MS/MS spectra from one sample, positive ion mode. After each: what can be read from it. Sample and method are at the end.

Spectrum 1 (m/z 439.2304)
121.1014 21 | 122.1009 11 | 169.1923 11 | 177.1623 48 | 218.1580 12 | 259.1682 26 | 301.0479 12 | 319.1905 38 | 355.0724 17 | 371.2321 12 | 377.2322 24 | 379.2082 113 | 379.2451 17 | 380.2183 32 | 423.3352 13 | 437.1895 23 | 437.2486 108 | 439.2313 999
Tentative composition C21H36NaO8+. Retention time: 341 s.

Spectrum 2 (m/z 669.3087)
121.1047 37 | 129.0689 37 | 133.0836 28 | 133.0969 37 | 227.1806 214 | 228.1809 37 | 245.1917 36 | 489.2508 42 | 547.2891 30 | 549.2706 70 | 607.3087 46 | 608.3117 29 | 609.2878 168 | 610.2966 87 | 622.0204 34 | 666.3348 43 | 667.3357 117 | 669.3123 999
Tentative composition C31H50NaO14+. This scan alone may not settle the call. Retention time: 343 s.

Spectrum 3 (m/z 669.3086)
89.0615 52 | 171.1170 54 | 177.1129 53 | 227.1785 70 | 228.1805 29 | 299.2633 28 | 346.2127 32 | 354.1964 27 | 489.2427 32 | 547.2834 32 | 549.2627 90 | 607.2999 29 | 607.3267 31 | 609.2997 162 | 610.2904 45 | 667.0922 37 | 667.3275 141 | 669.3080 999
The ion is C31H50NaO14+. This scan alone may not settle the call. Retention time: 344 s.

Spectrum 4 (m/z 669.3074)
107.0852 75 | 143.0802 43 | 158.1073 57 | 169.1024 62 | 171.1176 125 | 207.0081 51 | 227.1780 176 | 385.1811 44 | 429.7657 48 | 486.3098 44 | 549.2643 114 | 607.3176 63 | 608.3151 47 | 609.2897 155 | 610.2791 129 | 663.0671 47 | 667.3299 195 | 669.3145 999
Fragments with one fitting formula: 107.0852 C8H11+. No formula scored well. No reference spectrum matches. Retention time: 345 s.

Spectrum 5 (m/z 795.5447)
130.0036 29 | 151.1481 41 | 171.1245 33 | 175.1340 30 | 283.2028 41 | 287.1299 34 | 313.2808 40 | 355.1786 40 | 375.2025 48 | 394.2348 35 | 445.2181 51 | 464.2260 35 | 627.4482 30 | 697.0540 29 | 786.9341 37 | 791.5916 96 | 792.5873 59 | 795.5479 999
Tentative composition C39H80NaO14+. Another ion of the same compound would help confirm this. Retention time: 346 s.

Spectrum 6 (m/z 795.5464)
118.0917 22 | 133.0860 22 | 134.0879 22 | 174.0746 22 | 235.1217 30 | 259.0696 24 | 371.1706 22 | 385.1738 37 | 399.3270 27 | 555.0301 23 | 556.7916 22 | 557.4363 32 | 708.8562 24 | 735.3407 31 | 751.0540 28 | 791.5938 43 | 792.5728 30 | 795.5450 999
Tentative composition C39H80NaO14+. Another ion of the same compound would help confirm this. Retention time: 348 s.

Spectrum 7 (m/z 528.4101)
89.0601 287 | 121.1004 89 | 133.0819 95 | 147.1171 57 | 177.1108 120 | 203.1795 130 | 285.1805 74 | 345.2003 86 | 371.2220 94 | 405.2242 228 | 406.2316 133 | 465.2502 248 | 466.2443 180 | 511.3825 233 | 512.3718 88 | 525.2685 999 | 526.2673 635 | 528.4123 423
The ion is C26H58NO9+. Much of the strong signal is not assigned to this ion. Retention time: 350 s.

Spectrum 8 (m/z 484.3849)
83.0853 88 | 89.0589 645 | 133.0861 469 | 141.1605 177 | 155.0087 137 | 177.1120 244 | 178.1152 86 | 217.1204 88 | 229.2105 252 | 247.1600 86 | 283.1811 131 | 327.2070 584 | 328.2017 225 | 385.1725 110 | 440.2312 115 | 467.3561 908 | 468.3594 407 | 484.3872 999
Neutral losses: NH3 to 467.3561. Fragments with one fitting formula: 133.0861 C6H13O3+, 89.0589 C4H9O2+, 83.0853 C6H11+. Commonly read as 133.0861 (polyethylene glycol unit), 89.0589 (polyethylene glycol unit), though other structures fit. No formula scored well. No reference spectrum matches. Retention time: 351 s.

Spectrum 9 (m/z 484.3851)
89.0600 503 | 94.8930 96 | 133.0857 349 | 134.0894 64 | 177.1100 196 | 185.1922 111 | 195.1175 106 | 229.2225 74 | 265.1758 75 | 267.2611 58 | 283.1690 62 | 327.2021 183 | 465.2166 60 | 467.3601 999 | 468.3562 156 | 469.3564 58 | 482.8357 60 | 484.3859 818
Tentative composition C24H54NO8+. This scan alone may not settle the call. Retention time: 352 s.

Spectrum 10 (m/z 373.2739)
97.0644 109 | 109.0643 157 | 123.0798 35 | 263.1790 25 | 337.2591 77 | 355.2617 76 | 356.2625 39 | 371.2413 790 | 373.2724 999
Likely formula C24H36O3 ([M+H]+, ion C24H37O3+). Retention time: 353 s.

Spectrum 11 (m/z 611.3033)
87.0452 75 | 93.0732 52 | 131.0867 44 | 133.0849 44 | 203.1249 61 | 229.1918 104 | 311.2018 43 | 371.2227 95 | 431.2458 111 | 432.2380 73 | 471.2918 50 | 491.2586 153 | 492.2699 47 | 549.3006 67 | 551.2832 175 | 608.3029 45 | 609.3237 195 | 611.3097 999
Neutral losses: C2H4O2 to 551.2832. No formula scored well. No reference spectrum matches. Retention time: 354 s.

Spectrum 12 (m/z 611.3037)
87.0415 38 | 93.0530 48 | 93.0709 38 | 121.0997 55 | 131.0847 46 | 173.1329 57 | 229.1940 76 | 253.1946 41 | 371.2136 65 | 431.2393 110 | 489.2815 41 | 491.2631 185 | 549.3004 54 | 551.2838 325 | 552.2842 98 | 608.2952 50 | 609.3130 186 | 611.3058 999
Tentative composition C29H48NaO12+. Retention time: 356 s.
Fragment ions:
131.0847 = C10H11+
173.1329 = C13H17+
229.1940 = C17H25+
253.1946 = C19H25+
431.2393 = C23H36NaO6+ (loss of C6H12O6)
549.3004 = C28H46NaO9+ (loss of CH2O3)
611.3058 = precursor

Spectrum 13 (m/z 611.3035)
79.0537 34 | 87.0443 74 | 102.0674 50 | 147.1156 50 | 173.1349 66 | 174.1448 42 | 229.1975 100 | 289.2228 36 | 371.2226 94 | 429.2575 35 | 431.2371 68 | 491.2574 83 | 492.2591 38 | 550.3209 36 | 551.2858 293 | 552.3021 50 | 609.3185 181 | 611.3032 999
Tentative composition C29H48NaO12+. This scan alone may not settle the call. Retention time: 357 s.

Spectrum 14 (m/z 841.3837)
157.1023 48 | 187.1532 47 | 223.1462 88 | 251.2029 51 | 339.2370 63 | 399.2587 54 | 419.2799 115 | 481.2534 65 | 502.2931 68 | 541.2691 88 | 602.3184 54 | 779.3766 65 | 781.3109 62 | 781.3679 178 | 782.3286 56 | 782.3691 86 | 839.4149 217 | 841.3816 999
Tentative composition C39H62NaO18+. Another ion of the same compound would help confirm this. Retention time: 358 s.
Fragment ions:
339.2370 = C16H35O7+
399.2587 = C18H39O9+
419.2799 = C25H39O5+
481.2534 = C27H38NaO6+
502.2931 = C29H42O7+•
779.3766 = C38H60NaO15+ (loss of CH2O3)
782.3286 = C36H55NaO17+•
841.3816 = precursor

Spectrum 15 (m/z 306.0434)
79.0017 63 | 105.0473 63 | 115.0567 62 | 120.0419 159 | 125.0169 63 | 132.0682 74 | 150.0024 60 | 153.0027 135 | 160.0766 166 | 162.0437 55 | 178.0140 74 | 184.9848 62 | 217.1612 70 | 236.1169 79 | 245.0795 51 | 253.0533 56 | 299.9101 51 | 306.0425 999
No formula scored well. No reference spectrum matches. Retention time: 359 s.

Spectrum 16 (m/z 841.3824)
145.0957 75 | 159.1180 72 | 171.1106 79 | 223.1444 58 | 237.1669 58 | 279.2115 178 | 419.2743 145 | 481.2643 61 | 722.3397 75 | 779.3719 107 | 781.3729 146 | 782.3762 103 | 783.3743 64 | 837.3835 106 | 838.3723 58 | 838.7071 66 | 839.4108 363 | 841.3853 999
Tentative composition C39H62NaO18+. Another ion of the same compound would help confirm this. Retention time: 359 s.

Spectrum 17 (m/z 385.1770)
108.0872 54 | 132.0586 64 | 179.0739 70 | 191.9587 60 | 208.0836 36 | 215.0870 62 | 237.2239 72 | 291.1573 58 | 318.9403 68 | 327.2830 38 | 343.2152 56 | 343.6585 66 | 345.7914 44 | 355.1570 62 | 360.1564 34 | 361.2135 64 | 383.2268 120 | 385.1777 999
Tentative composition C21H25N2O5+. This scan alone may not settle the call. Retention time: 360 s.

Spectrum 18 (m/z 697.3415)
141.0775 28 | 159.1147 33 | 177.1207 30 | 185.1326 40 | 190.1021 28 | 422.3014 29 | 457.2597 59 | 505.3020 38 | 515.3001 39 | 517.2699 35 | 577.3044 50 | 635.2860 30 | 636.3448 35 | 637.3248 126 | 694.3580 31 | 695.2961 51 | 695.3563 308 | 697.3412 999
Tentative composition C33H54NaO14+. This scan alone may not settle the call. Retention time: 361 s.

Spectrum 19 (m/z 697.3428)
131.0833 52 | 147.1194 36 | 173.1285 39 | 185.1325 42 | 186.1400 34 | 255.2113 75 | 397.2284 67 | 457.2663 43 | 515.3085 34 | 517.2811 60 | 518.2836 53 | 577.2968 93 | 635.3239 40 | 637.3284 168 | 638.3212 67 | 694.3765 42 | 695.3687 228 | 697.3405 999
Tentative composition C33H54NaO14+. This scan alone may not settle the call. Retention time: 362 s.

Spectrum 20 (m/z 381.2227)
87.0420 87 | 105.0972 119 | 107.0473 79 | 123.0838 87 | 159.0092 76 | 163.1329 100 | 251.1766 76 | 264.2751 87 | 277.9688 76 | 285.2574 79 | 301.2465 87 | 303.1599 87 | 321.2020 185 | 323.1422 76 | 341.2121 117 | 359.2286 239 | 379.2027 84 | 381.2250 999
Tentative composition C19H34NaO6+. This scan alone may not settle the call. Retention time: 362 s.

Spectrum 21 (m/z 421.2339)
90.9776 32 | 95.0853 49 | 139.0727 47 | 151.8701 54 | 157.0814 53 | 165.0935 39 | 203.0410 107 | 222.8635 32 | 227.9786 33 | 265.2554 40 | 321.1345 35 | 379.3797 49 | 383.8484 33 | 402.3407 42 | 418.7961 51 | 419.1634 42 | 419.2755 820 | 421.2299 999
The ion is C18H39NaO7P+. This scan alone may not settle the call. Retention time: 363 s.

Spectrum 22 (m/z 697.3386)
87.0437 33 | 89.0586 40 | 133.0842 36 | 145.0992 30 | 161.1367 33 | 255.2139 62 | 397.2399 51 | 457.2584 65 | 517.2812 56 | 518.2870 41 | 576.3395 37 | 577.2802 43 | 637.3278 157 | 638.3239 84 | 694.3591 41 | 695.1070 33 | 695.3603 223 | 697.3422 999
Tentative composition C33H54NaO14+. This scan alone may not settle the call. Retention time: 363 s.

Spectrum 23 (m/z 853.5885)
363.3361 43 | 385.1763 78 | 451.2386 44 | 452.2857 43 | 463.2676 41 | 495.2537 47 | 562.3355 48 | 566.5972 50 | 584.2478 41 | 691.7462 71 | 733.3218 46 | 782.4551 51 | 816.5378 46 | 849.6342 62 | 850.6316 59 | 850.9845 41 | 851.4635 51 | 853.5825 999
Tentative composition C42H86NaO15+. Another ion of the same compound would help confirm this. Retention time: 363 s.

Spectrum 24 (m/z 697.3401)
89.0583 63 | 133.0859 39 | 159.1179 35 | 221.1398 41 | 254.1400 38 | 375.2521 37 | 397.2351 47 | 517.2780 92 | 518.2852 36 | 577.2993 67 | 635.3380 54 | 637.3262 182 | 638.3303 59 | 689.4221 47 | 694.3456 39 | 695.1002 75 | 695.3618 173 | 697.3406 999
Tentative composition C33H54NaO14+. Retention time: 364 s.

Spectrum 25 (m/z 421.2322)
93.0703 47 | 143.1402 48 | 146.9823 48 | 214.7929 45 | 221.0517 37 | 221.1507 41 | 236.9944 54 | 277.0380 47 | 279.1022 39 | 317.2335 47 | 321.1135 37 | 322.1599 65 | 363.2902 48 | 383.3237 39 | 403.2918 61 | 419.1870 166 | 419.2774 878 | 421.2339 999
Tentative composition C18H39NaO7P+. Retention time: 364 s.

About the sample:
Species: Homo sapiens
MS platform: maXis impact HD
Material: stool (fecal swab)
Method: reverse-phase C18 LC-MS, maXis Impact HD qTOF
Extract: 90% ethanol-water
Project: American Gut Phase 1 - Metabolomics
